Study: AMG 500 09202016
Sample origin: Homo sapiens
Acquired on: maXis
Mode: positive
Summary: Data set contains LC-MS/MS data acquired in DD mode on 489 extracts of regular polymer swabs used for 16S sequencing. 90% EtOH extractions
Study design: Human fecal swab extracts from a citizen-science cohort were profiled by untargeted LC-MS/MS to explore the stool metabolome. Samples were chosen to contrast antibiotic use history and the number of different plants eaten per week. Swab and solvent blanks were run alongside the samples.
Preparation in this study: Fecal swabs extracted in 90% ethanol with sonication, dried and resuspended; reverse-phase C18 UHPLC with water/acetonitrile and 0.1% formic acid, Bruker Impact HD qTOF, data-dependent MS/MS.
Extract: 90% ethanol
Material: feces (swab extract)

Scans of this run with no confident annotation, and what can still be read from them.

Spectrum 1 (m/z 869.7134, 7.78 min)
98.9844	100	H4O4P+
435.3602	26
267.1718	18	C12H28O4P+
593.2726	12
533.2560	9
116.9946	8
436.3634	7
592.2689	4
459.2180	4
460.2264	4
594.2749	4
446.2058	3
461.2338	3
311.2935	2
ID: C48H103O8P2+; most likely C24H51O4P as [2M+H]+. No structure assigned. This ion alone may not settle the call. Estimated probability 0.74.

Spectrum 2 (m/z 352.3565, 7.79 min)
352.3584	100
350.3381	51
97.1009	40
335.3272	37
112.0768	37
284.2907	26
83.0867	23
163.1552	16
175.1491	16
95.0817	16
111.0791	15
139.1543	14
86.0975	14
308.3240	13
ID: Ion formula probably C23H46NO+. A better scan would help confirm this.

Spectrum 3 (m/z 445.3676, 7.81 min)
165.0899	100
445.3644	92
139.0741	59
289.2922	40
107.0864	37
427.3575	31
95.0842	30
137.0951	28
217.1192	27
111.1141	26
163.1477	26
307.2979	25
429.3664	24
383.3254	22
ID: Neutral losses: H2O to 427.3575. Small ions: 163.1477 C12H19+. No formula scored well. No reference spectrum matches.

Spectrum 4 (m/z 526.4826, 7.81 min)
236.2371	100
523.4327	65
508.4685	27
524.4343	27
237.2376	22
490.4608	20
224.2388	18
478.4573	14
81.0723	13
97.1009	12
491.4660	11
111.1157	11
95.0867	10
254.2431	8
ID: Composition C32H64NO4+; not identified further.

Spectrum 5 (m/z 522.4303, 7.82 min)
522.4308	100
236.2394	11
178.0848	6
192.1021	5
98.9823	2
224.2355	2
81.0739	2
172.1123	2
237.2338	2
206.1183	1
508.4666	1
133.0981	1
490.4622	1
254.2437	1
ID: Small ions: 172.1123 C12H14N+. No formula scored well. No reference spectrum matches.

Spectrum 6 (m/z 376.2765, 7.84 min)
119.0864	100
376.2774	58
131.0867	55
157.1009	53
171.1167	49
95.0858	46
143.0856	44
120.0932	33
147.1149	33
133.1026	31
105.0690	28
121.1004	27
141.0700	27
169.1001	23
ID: Small ions: 171.1167 C13H15+, 157.1009 C12H13+, 143.0856 C11H11+, 141.0700 C11H9+, 95.0858 C7H11+. No formula scored well. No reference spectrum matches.

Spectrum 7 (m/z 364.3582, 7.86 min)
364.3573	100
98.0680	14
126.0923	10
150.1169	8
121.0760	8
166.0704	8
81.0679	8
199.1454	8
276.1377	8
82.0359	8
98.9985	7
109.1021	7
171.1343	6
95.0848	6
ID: Ion formula probably C24H46NO+. A better scan would help confirm this.

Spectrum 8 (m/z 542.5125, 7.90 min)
524.5060	100	C33H66NO3+ loss of H2O
165.0913	75	C10H13O2+
542.5164	68	C33H68NO4+ (precursor)
444.3833	49
116.0703	37	C5H10NO2+
270.2774	35
525.5110	31
506.4939	23	C33H64NO2+ loss of 2 H2O
109.1008	21	C8H13+
123.1175	21	C9H15+
238.2559	20
81.0699	15	C6H9+
252.2733	14
262.2498	13
ID: Ion formula probably C33H68NO4+. Estimated probability 0.57.

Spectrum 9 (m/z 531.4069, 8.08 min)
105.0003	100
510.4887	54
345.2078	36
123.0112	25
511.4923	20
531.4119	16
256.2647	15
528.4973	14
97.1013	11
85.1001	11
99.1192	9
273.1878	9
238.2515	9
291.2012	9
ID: Composition C30H59O5S+; not identified further. A better scan would help confirm this.

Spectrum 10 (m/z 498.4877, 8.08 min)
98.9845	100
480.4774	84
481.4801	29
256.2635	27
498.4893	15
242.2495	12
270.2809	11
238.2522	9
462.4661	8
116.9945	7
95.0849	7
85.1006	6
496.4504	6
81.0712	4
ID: Composition C31H64NO3+; not identified further.

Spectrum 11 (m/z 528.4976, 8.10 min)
510.4889	100	C32H64NO3+ loss of H2O
511.4937	42
528.5004	37	C32H66NO4+ (precursor)
256.2623	25	C16H34NO+
104.9999	15
272.2563	12
238.2526	12	C16H32N+
97.1005	10	C7H13+
83.0856	10	C6H11+
81.0699	10	C6H9+
95.0851	10	C7H11+
274.2753	8
111.1142	7
345.2143	7
ID: A weak lead: Cer 32:0;O3, C32H65NO4, [M+H]+. Estimated probability 0.51.

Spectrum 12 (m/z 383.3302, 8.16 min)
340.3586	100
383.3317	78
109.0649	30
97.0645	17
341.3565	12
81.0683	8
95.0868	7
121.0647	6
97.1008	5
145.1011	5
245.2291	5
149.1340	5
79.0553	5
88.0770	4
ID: Ion formula probably C27H43O+. A better scan would help confirm this.

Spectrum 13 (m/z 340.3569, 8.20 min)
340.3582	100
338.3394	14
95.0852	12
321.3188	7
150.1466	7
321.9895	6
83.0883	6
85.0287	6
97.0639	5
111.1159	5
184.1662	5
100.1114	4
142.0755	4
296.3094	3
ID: Ion formula probably C22H46NO+. A better scan would help confirm this.

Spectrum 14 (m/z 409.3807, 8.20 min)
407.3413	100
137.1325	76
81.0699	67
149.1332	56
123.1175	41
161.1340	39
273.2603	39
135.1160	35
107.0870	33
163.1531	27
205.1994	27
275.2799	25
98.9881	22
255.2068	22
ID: Ion formula probably C30H49+. A better scan would help confirm this.

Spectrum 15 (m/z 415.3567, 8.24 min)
151.0751	100	C9H11O2+
177.0904	29	C11H13O2+
415.3569	28	C28H47O2+ (precursor)
191.1070	25	C12H15O2+
205.1215	21	C13H17O2+
413.3774	12
152.0771	8
219.1384	6	C14H19O2+
165.0899	5
123.0813	3
149.0973	3
201.1285	3
135.0790	3
162.0677	3
ID: Ion formula probably C28H47O2+. Class: Prenol lipids. Estimated probability 0.87.
Candidates for C28H46O2 [M+H]+, with the chance of each: CC(C)=CCCC(C)CCCC(C)CCCC1(C)CCc2cc(O)c(C)c(C)c2O1 22%; CC(C)=CCCC(C)CCCC(C)CCCC1(C)CCc2c(C)c(O)cc(C)c2O1 13%; not listed 65%

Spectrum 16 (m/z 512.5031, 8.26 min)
494.4936	100	C32H64NO2+ loss of H2O
270.2792	44	C17H36NO+
512.5070	33	C32H66NO3+ (precursor)
242.2458	27
495.4960	23
252.2681	21	C17H34N+
288.2859	13
236.2391	12
271.2844	8
240.2678	6	C16H34N+
264.2660	6
243.2512	5
492.4844	5
237.2428	5
ID: C32H66NO3+; most likely C32H65NO3 as [M+H]+. No structure assigned. A better scan would help confirm this. Estimated probability 0.86.

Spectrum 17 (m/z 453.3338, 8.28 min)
187.0367	100	C9H8NaO3+
453.3349	99	C28H46NaO3+ (precursor)
205.0476	9
98.9845	7
451.4033	5
188.0381	4
450.3872	4
116.9956	3
228.0644	3
125.1324	2
217.1955	2
ID: Ion formula probably C28H46NaO3+. Estimated probability 0.58.
Candidates for C28H46O3 [M+Na]+, with the chance of each: Cc1c(O)cc2c(c1C=O)OC(C)(CCCC(C)CCCC(C)CCCC(C)C)CC2 11%; Cc1cc(O)c(C=O)c2c1OC(C)(CCCC(C)CCCC(C)CCCC(C)C)CC2 10%; CC(=O)c1c(O)ccc2c1OC(C)(CCCC(C)CCCC(C)CCCC(C)C)CC2 6%; CC(=O)c1cc2c(cc1O)OC(C)(CCCC(C)CCCC(C)CCCC(C)C)CC2 4%; not listed 69%

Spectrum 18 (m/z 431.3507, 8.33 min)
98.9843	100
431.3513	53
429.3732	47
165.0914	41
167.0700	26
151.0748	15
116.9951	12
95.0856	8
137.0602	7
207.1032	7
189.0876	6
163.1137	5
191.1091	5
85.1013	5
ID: Ion formula probably C28H47O3+. A better scan would help confirm this. Much of the strong signal is not assigned to this ion.

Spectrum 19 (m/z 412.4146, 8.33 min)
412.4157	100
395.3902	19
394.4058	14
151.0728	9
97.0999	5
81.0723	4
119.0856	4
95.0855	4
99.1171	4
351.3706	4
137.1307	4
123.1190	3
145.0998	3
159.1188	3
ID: Composition C26H54NO2+; not identified further.

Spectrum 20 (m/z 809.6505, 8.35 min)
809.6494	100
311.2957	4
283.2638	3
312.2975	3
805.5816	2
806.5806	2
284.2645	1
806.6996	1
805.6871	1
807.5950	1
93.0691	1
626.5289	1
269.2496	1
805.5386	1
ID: Ion formula probably C46H90NaO9+. This ion alone may not settle the call.

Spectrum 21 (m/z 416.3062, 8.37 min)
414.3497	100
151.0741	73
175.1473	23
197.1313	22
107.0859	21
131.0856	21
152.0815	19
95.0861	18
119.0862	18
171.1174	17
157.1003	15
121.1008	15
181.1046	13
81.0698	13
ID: Small ions: 171.1174 C13H15+, 152.0815 C7H10N3O+, 131.0856 C10H11+, 121.1008 C9H13+, 119.0862 C9H11+, 107.0859 C8H11+, 95.0861 C7H11+, 81.0698 C6H9+. No formula scored well. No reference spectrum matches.

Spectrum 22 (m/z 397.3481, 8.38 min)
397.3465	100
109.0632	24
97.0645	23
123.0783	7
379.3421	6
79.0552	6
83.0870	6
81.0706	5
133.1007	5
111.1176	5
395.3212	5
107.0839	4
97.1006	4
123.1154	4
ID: Composition C28H45O+; not identified further. A better scan would help confirm this.

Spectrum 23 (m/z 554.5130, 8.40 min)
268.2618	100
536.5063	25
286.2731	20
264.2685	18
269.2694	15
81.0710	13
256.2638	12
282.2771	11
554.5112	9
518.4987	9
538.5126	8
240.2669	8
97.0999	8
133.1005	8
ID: Composition C34H68NO4+; not identified further. A better scan would help confirm this.

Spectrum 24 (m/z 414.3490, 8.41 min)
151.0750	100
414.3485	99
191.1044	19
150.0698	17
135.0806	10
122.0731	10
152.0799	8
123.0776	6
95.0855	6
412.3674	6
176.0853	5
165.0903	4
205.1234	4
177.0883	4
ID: Small ions: 135.0806 C9H11O+, 95.0855 C7H11+. No formula scored well. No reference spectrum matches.

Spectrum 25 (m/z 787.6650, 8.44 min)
311.2939	100	C20H39O2+
283.2624	80	C18H35O2+
312.2974	20
284.2672	13
199.1686	3
313.3026	2
ID: [M+H]+ of C46H90O9; a weak lead is CCCCCCCCCCCCCCCCCC(=O)OCCOCCOCCOCCOCCOCCOC(=O)CCCCCCCCCCCCCCC or something close to it. Estimated probability 0.65.
Candidates for C46H90O9 [M+H]+, with the chance of each: CCCCCCCCCCCCCCCCCC(=O)OCCOCCOCCOCCOCCOCCOC(=O)CCCCCCCCCCCCCCC 65%; not listed 35%

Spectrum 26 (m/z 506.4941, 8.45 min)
264.2679	100	C18H34N+
506.4903	18	C33H64NO2+ (precursor)
265.2714	16
282.2784	13	C18H36NO+
252.2663	7
82.0651	6	C5H8N+
266.2720	4
236.2388	3
250.2504	3
489.4208	3
489.4886	3
79.0537	2
247.2349	2
488.4906	2
ID: Composition C33H64NO2+; not identified further. Class: Sphingolipids. A better scan would help confirm this. Estimated probability 0.92.

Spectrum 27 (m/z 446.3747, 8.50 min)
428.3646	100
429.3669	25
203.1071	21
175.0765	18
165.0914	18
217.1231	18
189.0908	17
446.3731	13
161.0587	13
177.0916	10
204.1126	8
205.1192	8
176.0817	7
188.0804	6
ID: Neutral losses: H2O to 428.3646. Small ions: 165.0914 C10H13O2+. Tentative formulas, best first: C27H48N3O2+, score 0.47; C25H53NO3P+, score 0.12. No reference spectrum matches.

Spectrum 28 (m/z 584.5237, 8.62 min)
524.5056	100	C33H66NO3+ loss of C2H4O2
566.5131	73	C35H68NO4+ loss of H2O
525.5101	35
252.2677	34	C17H34N+
567.5218	25
584.5211	19	C35H70NO5+ (precursor)
109.1017	19	C8H13+
270.2790	18	C17H36NO+
79.0558	14
133.0958	13
95.0862	11	C7H11+
121.0997	11
564.5307	11
263.2572	11
ID: Ion formula probably C35H70NO5+. Estimated probability 0.84.

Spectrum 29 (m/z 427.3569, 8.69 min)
165.0904	100	C10H13O2+
425.3860	41
385.3474	35	C27H45O+ loss of C2H2O
427.3571	31	C29H47O2+ (precursor)
164.0859	24
386.3508	16
191.1049	14
149.0973	12
137.0943	12
83.0850	12	C6H11+
166.0944	11
177.0902	9	C11H13O2+
205.1208	9
159.1172	8	C12H15+
ID: Ion formula probably C29H47O2+. A better scan would help confirm this. Estimated probability 0.85.
Candidates for C29H46O2 [M+H]+, with the chance of each: CC(C)=CCCC(C)=CCCC(C)CCCC1(C)CCc2c(C)c(O)c(C)c(C)c2O1 8%; Cc1c(C)c2c(c(C)c1O)CCC(C)(CCCC(C)CC=CC(C)C=CCC(C)C)O2 4%; C=CC(C(C)CCC=C(C)CCCC(C)C)C1(C)CCc2c(C)c(O)c(C)c(C)c2O1 3%; not listed 85%
